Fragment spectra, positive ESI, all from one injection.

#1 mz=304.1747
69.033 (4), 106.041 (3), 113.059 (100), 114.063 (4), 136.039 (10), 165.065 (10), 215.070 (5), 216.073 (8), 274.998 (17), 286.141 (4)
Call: Tentatively C=C(C)C(=O)OCCOCCOCCOC(=O)C(=C)C or a related isomer (C14H22O6, [M+NH4]+). Estimated probability 0.52. Elutes at 244 s.
Structure candidates for C14H22O6 [M+NH4]+, most likely first: 44% C=C(C)C(=O)OCCOCCOCCOC(=O)C(=C)C; 56% none of these
Fragment ions: 113.059 = C6H9O2+

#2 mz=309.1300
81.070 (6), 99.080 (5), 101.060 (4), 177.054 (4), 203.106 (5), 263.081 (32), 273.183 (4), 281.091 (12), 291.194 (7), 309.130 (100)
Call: Ion formula probably C14H22NaO6+. Another ion of the same compound would help confirm this. Elutes at 244 s.

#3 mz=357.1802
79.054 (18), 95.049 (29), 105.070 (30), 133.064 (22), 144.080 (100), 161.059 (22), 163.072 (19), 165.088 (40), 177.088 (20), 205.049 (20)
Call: Ion formula probably C20H25N2O4+. This scan alone may not settle the call. Estimated probability 0.75. Elutes at 246 s.
Fragment ions: 205.049 = C11H9O4+; 161.059 = C10H9O2+; 144.080 = C10H10N+; 133.064 = C9H9O+; 105.070 = C8H9+; 95.049 = C6H7O+; 79.054 = C6H7+

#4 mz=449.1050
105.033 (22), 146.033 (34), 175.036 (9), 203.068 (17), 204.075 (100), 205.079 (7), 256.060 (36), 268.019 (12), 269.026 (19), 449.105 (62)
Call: Ion formula probably C20H26NaO6S2+. Estimated probability 0.73. Elutes at 247 s.
Fragment ions: 449.105 = C20H26NaO6S2+ (precursor); 269.026 = C10H14NaO3S2+; 268.019 = C10H13NaO3S2+•; 204.075 = C10H13NaO3+•; 203.068 = C10H12NaO3+; 175.036 = C8H8NaO3+; 146.033 = C7H7NaO2+•; 105.033 = C7H5O+

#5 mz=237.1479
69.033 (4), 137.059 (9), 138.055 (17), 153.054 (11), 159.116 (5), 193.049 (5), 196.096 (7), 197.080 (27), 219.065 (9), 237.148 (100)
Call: Ion formula probably C14H21O3+. Elutes at 247 s.

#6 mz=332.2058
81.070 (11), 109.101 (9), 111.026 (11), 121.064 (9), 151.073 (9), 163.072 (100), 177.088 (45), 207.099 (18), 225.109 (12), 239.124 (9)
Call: Ion formula probably C16H30NO6+. This scan alone may not settle the call. Much of the strong signal is not assigned to this ion. Elutes at 248 s.

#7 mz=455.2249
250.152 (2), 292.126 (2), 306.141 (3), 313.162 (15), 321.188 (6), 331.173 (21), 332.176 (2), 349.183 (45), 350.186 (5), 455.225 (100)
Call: Tentatively CC(C)CC1NC(=O)C(C)N(C)C(=O)CNC(=O)C(C(O)c2ccccc2)N(C)C1=O or a related isomer (C22H32N4O5, [M+Na]+). Estimated probability 0.52. Elutes at 248 s.
Structure candidates for C22H32N4O5 [M+Na]+, most likely first: 52% CC(C)CC1NC(=O)C(C)N(C)C(=O)CNC(=O)C(C(O)c2ccccc2)N(C)C1=O; 48% none of these
Fragment ions: 455.225 = C22H32N4NaO5+ (precursor); 349.183 = C15H26N4NaO4+; 331.173 = C15H24N4NaO3+; 321.188 = C14H26N4NaO3+; 313.162 = C15H22N4NaO2+; 306.141 = C13H21N3NaO4+; 250.152 = C11H21N3NaO2+

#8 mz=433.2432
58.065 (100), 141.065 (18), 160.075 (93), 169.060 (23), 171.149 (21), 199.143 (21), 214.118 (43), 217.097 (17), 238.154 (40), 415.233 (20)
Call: Tentatively CC(C)CC1NC(=O)C(C)N(C)C(=O)CNC(=O)C(C(O)c2ccccc2)N(C)C1=O or a related isomer (C22H32N4O5, [M+H]+). Class: Carboxylic acids and derivatives. Estimated probability 0.66. Elutes at 249 s.
Structure candidates for C22H32N4O5 [M+H]+, most likely first: 66% CC(C)CC1NC(=O)C(C)N(C)C(=O)CNC(=O)C(C(O)c2ccccc2)N(C)C1=O; 34% none of these
Fragment ions: 415.233 = C22H31N4O4+ loss of H2O; 238.154 = C12H20N3O2+; 217.097 = C12H13N2O2+; 214.118 = C9H16N3O3+; 199.143 = C10H19N2O2+; 171.149 = C9H19N2O+; 169.060 = C7H9N2O3+; 160.075 = C10H10NO+; 141.065 = C6H9N2O2+; 58.065 = C3H8N+

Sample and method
Mass spectrometer: Q Exactive
Material: fungal culture extract
Time: 3 weeks
Run type: medium control
Extract: ethyl acetate
Method: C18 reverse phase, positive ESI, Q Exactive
Dataset: Chemical and Genetic Fungal Diversity
